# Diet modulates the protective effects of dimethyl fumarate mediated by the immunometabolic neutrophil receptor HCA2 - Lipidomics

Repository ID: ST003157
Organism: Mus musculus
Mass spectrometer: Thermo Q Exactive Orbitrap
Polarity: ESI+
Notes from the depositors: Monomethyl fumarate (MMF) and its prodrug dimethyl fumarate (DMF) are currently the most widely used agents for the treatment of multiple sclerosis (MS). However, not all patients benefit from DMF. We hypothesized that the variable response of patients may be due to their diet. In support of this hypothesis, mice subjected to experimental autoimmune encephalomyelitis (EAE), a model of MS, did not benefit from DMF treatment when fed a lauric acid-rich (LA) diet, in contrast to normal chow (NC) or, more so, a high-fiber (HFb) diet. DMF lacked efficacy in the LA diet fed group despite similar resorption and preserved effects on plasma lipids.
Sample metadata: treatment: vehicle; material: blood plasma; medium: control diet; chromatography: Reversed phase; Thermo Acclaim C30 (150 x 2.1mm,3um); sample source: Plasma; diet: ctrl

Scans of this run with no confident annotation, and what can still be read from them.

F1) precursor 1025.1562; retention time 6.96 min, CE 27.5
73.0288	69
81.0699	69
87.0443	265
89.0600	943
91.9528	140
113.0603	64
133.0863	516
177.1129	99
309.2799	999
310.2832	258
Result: Small ions: 89.0600 C4H9O2+, 87.0443 C4H7O2+, 81.0699 C6H9+, 73.0288 C3H5O2+. Often a marker: 89.0600 (polyethylene glycol unit); isomers are possible. The spectrum may be mixed.

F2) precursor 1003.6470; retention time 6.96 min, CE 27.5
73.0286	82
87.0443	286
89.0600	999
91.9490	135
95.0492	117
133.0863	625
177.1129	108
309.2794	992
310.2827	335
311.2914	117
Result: Small ions: 89.0600 C4H9O2+, 87.0443 C4H7O2+, 73.0286 C3H5O2+. Often a marker: 89.0600 (polyethylene glycol unit); isomers are possible. The spectrum may be mixed.

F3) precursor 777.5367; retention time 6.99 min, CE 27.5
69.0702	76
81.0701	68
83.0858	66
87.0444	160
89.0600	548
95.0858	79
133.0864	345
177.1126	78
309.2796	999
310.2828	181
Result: Small ions: 95.0858 C7H11+, 89.0600 C4H9O2+, 87.0444 C4H7O2+, 83.0858 C6H11+, 81.0701 C6H9+, 69.0702 C5H9+. Often a marker: 89.0600 (polyethylene glycol unit); isomers are possible. The spectrum may be mixed.

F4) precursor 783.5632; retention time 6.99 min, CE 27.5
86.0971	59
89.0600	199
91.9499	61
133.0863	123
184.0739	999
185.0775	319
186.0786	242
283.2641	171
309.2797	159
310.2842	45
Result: Ion formula probably C43H80N2O8P+. Another ion of the same compound would help confirm this. (p = 0.75) The spectrum may be mixed.
Annotated peaks: 309.2797 = C20H37O2+; 283.2641 = C18H35O2+; 184.0739 = C5H15NO4P+; 86.0971 = C5H12N+

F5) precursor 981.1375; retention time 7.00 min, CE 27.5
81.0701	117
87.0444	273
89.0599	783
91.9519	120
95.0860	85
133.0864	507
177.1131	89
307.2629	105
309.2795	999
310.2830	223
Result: Small ions: 95.0860 C7H11+, 89.0599 C4H9O2+, 87.0444 C4H7O2+, 81.0701 C6H9+. Often a marker: 89.0599 (polyethylene glycol unit); isomers are possible. The spectrum may be mixed.

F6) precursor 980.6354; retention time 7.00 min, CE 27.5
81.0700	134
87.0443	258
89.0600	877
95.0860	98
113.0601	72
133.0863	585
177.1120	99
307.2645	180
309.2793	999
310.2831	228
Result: Small ions: 95.0860 C7H11+, 89.0600 C4H9O2+, 87.0443 C4H7O2+, 81.0700 C6H9+. Often a marker: 89.0600 (polyethylene glycol unit); isomers are possible. The spectrum may be mixed.

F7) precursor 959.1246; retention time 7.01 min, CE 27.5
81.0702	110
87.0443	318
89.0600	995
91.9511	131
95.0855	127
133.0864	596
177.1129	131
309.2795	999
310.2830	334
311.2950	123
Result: Small ions: 95.0855 C7H11+, 89.0600 C4H9O2+, 87.0443 C4H7O2+, 81.0702 C6H9+. Often a marker: 89.0600 (polyethylene glycol unit); isomers are possible. The spectrum may be mixed.

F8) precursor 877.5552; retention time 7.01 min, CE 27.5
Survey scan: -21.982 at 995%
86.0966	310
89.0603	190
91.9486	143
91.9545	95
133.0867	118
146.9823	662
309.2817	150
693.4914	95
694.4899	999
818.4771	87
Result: Likely the lipid PC 42:10 (C50H80NO8P, [M+Na]+). The selected precursor is its M+1 isotope peak. (p = 0.87)

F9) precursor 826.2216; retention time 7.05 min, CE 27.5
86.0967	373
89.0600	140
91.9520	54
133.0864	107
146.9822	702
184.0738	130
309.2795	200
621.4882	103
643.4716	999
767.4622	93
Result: Small ions: 89.0600 C4H9O2+, 86.0967 C5H12N+. The spectrum may be mixed.

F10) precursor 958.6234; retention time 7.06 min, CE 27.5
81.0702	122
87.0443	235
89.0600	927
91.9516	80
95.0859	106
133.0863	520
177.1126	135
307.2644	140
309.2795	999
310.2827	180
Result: Small ions: 95.0859 C7H11+, 89.0600 C4H9O2+, 87.0443 C4H7O2+, 81.0702 C6H9+. Often a marker: 89.0600 (polyethylene glycol unit); isomers are possible. The spectrum may be mixed.

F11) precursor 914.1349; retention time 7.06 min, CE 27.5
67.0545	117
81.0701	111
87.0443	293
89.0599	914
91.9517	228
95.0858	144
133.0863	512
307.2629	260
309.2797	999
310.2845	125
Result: Small ions: 95.0858 C7H11+, 89.0599 C4H9O2+, 87.0443 C4H7O2+, 81.0701 C6H9+, 67.0545 C5H7+. Often a marker: 89.0599 (polyethylene glycol unit); isomers are possible. The spectrum may be mixed.

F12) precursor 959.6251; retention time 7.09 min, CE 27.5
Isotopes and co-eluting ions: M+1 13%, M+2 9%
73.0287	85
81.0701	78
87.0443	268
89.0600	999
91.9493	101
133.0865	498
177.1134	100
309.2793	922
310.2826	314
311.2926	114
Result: Small ions: 89.0600 C4H9O2+, 87.0443 C4H7O2+, 81.0701 C6H9+, 73.0287 C3H5O2+. Often a marker: 89.0600 (polyethylene glycol unit); isomers are possible.

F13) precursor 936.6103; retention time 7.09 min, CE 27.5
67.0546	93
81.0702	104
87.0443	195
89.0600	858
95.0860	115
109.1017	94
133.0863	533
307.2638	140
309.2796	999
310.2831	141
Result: Small ions: 109.1017 C8H13+, 95.0860 C7H11+, 89.0600 C4H9O2+, 87.0443 C4H7O2+, 81.0702 C6H9+, 67.0546 C5H7+. Often a marker: 89.0600 (polyethylene glycol unit); isomers are possible. The spectrum may be mixed.

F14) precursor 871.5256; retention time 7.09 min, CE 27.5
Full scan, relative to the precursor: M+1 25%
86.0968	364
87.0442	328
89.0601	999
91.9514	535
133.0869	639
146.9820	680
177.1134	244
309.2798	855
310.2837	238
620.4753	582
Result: Small ions: 89.0601 C4H9O2+, 87.0442 C4H7O2+, 86.0968 C5H12N+. Often a marker: 89.0601 (polyethylene glycol unit), 86.0968 (leucine or isoleucine immonium); isomers are possible.

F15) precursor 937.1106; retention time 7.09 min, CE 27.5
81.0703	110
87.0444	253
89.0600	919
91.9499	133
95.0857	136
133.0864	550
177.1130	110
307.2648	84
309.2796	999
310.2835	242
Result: Small ions: 95.0857 C7H11+, 89.0600 C4H9O2+, 87.0444 C4H7O2+, 81.0703 C6H9+. Often a marker: 89.0600 (polyethylene glycol unit); isomers are possible. The spectrum may be mixed.
